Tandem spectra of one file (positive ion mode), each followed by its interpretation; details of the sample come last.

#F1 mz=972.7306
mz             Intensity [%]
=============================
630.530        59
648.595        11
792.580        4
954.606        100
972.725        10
Ion formula C54H102NO13+; adduct and structure open. This scan alone may not settle the call. Some main peaks are unassigned, so the spectrum may be mixed. tR 1368 s.

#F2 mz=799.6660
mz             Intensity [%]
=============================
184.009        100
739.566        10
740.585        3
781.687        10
Ion formula probably C46H92N2O6P+. This scan alone may not settle the call. tR 1370 s.

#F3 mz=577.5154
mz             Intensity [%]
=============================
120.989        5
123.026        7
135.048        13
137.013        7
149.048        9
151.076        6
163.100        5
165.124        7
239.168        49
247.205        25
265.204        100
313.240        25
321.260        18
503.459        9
Ion formula C37H69O4+; adduct and structure open. This scan alone may not settle the call. Some main peaks are unassigned, so the spectrum may be mixed. tR 1382 s.

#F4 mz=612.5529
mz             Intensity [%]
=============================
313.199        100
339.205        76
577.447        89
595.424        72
Ion formula C37H74NO5+; adduct and structure open. This scan alone may not settle the call. Some main peaks are unassigned, so the spectrum may be mixed. tR 1384 s.

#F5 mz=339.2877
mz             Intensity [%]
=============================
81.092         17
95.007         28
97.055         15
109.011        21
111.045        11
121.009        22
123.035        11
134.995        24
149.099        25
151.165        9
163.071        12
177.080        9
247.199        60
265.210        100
Ion formula C21H39O3+; adduct and structure open. This scan alone may not settle the call. Some main peaks are unassigned, so the spectrum may be mixed. tR 1393 s.

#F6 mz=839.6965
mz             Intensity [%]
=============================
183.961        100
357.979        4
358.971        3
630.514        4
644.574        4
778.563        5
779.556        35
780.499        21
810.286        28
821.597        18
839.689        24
Ion formula probably C49H96N2O6P+. This scan alone may not settle the call. Some main peaks are unassigned, so the spectrum may be mixed. tR 1394 s.

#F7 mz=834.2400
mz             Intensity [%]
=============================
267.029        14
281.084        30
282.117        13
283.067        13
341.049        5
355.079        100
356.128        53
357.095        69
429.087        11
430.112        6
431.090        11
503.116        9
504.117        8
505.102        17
Ion formula probably C38H44NO20+. Estimated probability 0.54. tR 1395 s.
Peak assignments: m/z 282.117 C10H20NO8+; m/z 283.067 C12H13NO7+•; m/z 341.049 C14H13O10+; m/z 355.079 C19H15O7+; m/z 356.128 C23H18NO3+; m/z 357.095 C19H17O7+; m/z 429.087 C14H21O15+; m/z 430.112 C21H20NO9+; m/z 431.090 C28H15O5+; m/z 503.116 C24H23O12+; m/z 504.117 C16H26NO17+; m/z 505.102 C16H25O18+

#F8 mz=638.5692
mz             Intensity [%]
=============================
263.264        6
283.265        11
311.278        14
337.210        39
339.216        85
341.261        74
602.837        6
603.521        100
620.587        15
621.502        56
Ion formula probably C39H76NO5+. Some main peaks are unassigned, so the spectrum may be mixed. tR 1398 s.

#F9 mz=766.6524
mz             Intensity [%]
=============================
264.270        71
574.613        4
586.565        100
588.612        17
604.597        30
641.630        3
Ion formula C46H88NO7+; adduct and structure open. This scan alone may not settle the call. tR 1400 s.

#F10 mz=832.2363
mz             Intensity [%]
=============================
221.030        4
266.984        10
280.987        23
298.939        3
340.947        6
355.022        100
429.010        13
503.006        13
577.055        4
Reads as siloxane background ion. This scan alone may not settle the call. Estimated probability 0.93. tR 1404 s.

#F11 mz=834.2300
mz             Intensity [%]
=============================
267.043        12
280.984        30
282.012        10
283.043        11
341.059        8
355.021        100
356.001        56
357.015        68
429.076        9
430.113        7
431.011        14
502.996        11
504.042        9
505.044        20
Reads as siloxane background ion. This scan alone may not settle the call. Estimated probability 0.81. tR 1404 s.

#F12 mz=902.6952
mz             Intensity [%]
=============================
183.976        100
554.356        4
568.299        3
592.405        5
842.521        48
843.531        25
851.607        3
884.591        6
Ion formula probably C54H97NO7P+. This scan alone may not settle the call. Estimated probability 0.71. tR 1406 s.

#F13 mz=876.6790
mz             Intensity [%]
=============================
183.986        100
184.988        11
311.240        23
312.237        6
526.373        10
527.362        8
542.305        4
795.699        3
Ion formula probably C52H95NO7P+. This scan alone may not settle the call. tR 1413 s.

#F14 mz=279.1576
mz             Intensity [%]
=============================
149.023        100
Likely formula C16H22O4 ([M+H]+, ion C16H23O4+). Estimated probability 0.77. tR 1417 s.
Candidates for C16H22O4 [M+H]+, with the chance of each: Dibutyl phthalate, CCCCOC(=O)c1ccccc1C(=O)OCCCC, p=0.27; Diisobutyl phthalate, CC(C)COC(=O)c1ccccc1C(=O)OCC(C)C, p=0.06; Octyl hydrogen phthalate, CCCCCCCCOC(=O)c1ccccc1C(=O)O, p=0.05; other, p=0.62
Peak assignments: m/z 149.023 C8H5O3+

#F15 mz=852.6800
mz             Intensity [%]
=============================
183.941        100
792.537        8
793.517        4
Ion formula probably C50H95NO7P+. This scan alone may not settle the call. Some main peaks are unassigned, so the spectrum may be mixed. tR 1423 s.

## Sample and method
Mass spectrometer: LTQ Velos ETD
Method: LC-MS/MS lipidomics, positive mode
Run type: pooled QC
Title: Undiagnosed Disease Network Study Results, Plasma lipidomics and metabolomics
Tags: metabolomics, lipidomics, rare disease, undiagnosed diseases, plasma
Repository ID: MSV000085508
